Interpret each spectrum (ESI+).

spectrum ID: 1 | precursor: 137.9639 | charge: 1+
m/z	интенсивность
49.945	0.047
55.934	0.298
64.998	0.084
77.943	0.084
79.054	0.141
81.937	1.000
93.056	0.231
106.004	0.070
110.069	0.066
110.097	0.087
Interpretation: Likely inorganic or metal-containing ion.

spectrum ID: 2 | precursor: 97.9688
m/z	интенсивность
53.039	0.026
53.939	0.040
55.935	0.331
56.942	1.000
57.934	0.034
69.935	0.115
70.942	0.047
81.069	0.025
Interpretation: Likely inorganic or metal-containing ion.

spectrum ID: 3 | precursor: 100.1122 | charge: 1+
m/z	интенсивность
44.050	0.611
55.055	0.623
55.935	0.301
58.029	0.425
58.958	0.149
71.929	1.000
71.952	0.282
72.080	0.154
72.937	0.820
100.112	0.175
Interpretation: Likely formula C6H13N ([M+H]+, ion C6H14N+). Much of the strong signal is not assigned to this ion.

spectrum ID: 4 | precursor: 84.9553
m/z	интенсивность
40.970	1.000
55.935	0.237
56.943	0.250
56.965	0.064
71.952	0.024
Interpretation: Likely inorganic or metal-containing ion.

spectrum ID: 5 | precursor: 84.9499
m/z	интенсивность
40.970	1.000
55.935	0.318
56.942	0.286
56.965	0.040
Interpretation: Likely inorganic or metal-containing ion.

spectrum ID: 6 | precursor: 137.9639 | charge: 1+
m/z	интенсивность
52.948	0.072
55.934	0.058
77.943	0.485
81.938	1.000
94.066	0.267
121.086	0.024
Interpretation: Likely inorganic or metal-containing ion.

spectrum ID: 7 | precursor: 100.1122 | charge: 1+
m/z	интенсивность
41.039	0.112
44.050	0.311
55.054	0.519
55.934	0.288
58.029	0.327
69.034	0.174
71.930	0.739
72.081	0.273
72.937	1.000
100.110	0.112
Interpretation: Likely formula C6H13N ([M+H]+, ion C6H14N+). Much of the strong signal is not assigned to this ion.

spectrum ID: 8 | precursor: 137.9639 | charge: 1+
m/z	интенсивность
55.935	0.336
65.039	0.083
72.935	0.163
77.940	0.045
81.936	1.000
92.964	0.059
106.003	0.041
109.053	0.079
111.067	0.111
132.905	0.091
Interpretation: Likely inorganic or metal-containing ion.

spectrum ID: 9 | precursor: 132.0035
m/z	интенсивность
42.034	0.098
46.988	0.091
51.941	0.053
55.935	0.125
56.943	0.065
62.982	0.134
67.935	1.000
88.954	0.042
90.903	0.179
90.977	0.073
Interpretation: Likely inorganic or metal-containing ion.

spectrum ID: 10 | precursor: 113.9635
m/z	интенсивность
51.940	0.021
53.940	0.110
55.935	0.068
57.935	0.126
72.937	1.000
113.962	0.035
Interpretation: Likely inorganic or metal-containing ion.

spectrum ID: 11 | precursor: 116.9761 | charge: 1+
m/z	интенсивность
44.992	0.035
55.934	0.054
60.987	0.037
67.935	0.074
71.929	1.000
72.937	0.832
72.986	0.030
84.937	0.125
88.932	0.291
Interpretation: Likely inorganic or metal-containing ion.

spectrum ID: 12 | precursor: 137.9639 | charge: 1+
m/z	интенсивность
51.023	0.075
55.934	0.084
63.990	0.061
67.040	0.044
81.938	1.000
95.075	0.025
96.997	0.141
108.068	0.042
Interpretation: Likely inorganic or metal-containing ion.

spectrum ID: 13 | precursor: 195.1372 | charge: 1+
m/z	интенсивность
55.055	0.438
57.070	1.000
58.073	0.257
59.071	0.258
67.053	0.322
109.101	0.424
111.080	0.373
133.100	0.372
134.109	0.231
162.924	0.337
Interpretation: Likely formula C12H18O2 ([M+H]+, ion C12H19O2+).
Peaks: 55.055 C4H7+; 57.070 C4H9+; 67.053 C5H7+; 109.101 C8H13+ loss of C4H6O2; 111.080 C7H11O+ loss of C5H8O; 133.100 C10H13+ loss of C2H6O2; 134.109 C10H14+•
Structure candidates for C12H18O2 [M+H]+, most likely first: C=C(C)C1CC=C(C)C(OC(C)=O)C1, p=16%; other, p=84%

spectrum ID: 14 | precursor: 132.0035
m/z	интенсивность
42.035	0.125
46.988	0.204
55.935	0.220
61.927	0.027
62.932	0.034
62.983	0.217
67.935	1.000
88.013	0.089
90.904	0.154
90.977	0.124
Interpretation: Likely inorganic or metal-containing ion.

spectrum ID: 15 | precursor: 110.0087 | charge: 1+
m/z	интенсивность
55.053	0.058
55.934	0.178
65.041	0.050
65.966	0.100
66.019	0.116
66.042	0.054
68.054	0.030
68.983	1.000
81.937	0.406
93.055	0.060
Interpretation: Likely inorganic or metal-containing ion.

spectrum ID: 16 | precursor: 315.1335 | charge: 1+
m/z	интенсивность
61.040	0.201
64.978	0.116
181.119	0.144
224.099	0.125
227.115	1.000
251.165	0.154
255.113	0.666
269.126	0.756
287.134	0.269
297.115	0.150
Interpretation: Likely formula C17H18N2O4 ([M+H]+, ion C17H19N2O4+).

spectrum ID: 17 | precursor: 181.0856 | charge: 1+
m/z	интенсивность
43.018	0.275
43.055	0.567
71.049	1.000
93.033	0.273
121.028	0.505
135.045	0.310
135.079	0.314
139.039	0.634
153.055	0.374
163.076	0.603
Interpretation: Likely formula C10H12O3 ([M+H]+, ion C10H13O3+).
Peaks: 43.018 C2H3O+; 43.055 C3H7+; 71.049 C4H7O+; 93.033 C6H5O+ loss of C4H8O2; 121.028 C7H5O2+ loss of C3H8O; 135.045 C8H7O2+ loss of C2H6O; 139.039 C7H7O3+ loss of C3H6; 153.055 C8H9O3+ loss of C2H4

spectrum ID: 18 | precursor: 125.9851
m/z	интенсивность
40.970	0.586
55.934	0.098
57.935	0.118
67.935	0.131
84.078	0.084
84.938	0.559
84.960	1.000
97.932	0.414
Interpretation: Likely inorganic or metal-containing ion.

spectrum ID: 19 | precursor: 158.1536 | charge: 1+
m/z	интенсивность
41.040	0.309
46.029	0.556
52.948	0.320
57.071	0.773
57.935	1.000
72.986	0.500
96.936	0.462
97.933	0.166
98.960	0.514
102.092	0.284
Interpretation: Likely formula C9H19NO ([M+H]+, ion C9H20NO+). Much of the strong signal is not assigned to this ion.

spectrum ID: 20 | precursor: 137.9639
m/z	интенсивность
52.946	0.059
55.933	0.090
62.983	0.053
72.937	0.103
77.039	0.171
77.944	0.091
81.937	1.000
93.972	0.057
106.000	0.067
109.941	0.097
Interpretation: Likely inorganic or metal-containing ion.

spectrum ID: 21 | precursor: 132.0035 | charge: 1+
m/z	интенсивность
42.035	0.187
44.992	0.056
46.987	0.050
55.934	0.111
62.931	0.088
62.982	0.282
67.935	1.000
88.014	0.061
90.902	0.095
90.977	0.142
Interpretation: Likely inorganic or metal-containing ion.

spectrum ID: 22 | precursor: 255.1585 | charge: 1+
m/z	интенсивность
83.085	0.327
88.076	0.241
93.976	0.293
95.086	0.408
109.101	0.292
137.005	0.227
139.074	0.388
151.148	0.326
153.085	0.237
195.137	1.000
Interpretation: Best ion formula, uncertain: C14H23O4+.
Peaks: 83.085 C6H11+; 95.086 C7H11+; 109.101 C8H13+; 139.074 C8H11O2+; 151.148 C11H19+; 195.137 C12H19O2+ loss of C2H4O2

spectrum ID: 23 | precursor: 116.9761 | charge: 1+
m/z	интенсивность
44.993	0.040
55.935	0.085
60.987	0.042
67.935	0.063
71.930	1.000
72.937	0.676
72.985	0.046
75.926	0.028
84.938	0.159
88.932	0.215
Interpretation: Likely inorganic or metal-containing ion.

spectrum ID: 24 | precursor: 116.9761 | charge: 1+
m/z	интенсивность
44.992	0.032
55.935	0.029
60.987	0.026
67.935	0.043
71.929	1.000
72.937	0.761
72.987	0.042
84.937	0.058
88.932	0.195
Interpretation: Likely inorganic or metal-containing ion.

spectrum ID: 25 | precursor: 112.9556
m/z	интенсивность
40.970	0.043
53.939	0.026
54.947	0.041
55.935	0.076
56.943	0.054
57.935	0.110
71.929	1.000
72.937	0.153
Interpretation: Likely inorganic or metal-containing ion.

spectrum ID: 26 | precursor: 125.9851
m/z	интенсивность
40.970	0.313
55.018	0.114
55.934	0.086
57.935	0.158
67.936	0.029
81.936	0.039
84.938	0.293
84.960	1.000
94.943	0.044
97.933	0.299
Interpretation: Likely inorganic or metal-containing ion.

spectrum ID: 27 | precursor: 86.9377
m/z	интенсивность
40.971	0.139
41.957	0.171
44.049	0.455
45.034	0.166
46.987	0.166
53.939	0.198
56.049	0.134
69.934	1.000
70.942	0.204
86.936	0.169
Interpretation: Unknown.

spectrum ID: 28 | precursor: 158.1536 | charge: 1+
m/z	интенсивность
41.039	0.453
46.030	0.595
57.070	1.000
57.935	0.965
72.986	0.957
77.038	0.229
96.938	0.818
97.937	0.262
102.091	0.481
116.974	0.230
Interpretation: Likely formula C9H19NO ([M+H]+, ion C9H20NO+). Much of the strong signal is not assigned to this ion.

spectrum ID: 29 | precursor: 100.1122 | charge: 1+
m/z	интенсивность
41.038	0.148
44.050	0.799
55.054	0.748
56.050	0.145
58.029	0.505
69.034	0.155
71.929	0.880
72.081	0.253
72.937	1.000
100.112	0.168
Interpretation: Likely formula C6H13N ([M+H]+, ion C6H14N+).

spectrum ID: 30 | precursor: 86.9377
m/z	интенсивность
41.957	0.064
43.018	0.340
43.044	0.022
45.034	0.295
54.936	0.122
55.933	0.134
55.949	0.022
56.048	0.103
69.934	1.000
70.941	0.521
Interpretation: Unassigned.

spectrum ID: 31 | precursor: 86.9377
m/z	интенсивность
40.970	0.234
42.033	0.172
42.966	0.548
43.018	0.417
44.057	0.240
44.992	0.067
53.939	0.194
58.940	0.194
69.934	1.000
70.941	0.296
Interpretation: Unknown.

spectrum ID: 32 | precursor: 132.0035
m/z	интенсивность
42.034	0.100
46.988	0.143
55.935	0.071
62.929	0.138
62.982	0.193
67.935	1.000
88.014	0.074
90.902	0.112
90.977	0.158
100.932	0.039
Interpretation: Likely inorganic or metal-containing ion.

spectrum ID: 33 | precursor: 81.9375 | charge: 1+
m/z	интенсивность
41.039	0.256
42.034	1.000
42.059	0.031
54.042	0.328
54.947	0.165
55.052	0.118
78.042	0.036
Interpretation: Unassigned.

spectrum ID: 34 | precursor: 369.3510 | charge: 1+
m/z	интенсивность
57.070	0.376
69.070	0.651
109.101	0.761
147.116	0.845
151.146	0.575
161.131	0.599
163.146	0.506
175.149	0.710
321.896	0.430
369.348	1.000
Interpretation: Candidate ion formulas, none certain: C27H45+ 0.63. Under C27H45+: peaks explained: 175.149 C13H19+, 161.131 C12H17+, 147.116 C11H15+, 109.101 C8H13+, 69.070 C5H9+, 57.070 C4H9+.

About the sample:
Source: Homo sapiens
Mass spectrometer: 6545 Q-TOF LC/MS
Study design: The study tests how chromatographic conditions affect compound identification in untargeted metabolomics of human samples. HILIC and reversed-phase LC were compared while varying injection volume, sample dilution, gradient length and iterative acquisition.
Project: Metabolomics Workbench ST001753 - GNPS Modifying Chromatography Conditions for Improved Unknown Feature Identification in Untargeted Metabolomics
